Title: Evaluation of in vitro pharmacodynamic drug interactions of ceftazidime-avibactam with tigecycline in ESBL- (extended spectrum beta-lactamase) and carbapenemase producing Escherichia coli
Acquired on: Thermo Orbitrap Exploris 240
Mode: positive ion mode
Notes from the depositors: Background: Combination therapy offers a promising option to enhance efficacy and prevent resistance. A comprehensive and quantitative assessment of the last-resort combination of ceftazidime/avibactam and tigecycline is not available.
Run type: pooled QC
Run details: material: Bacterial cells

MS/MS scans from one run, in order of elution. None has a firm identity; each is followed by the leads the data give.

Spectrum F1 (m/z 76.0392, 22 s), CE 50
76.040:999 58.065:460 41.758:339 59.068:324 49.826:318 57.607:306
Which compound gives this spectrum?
Ion formula probably C2H6NO2+. Much of the strong signal is not assigned to this ion.

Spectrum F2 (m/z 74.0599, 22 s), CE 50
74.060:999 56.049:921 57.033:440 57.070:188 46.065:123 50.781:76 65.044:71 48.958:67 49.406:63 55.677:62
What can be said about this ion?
Likely formula C3H7NO ([M+H]+, ion C3H8NO+). (p = 0.88).
Ranked candidates for C3H7NO [M+H]+: Aminoacetone, CC(=O)CN, p=39%; Propanamide, CCC(N)=O, p=9%; 2-aminoprop-2-en-1-ol, C=C(N)CO, p=3%; not listed, p=49%
Peak assignments: 74.060 = C3H8NO+ precursor; 57.033 = C3H5O+ loss of NH3; 56.049 = C3H6N+ loss of H2O; 46.065 = C2H8N+ loss of CO

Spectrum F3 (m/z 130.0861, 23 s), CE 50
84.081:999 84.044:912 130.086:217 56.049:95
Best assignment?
[M+H]+ of C6H11NO2; best candidate, uncertain: Pipecolic acid, O=C(O)C1CCCCN1. Class: Carboxylic acids and derivatives. (p = 0.70) The spectrum may be mixed.
Ranked candidates for C6H11NO2 [M+H]+: Pipecolic acid, O=C(O)C1CCCCN1, p=70%; not listed, p=30%
Peak assignments: 130.086 = C6H12NO2+ precursor; 84.081 = C5H10N+ loss of CH2O2; 84.044 = C4H6NO+ loss of C2H6O; 56.049 = C3H6N+ loss of C3H6O2

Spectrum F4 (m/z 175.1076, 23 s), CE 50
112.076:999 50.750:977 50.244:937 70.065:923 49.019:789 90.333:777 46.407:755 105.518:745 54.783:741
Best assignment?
Likely formula C7H14N2O3 ([M+H]+, ion C7H15N2O3+). Much of the strong signal is not assigned to this ion.

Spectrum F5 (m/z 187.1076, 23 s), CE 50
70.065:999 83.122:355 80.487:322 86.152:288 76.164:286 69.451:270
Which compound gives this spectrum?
The ion is C8H15N2O3+. A better scan would help confirm this. Much of the strong signal is not assigned to this ion.

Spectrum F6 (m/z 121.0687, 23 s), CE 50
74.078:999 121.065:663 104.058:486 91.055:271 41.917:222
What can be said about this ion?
The ion is C4H10NO3+. The selected precursor is its M+1 isotope peak. The spectrum may be mixed.

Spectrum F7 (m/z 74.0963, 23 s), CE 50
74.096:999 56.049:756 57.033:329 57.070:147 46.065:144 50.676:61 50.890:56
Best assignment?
Likely formula C4H11N ([M+H]+, ion C4H12N+). The spectrum may be mixed.

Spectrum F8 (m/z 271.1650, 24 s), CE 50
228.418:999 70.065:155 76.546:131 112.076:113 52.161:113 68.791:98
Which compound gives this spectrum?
Ion formula probably C13H23N2O4+. Much of the strong signal is not assigned to this ion.
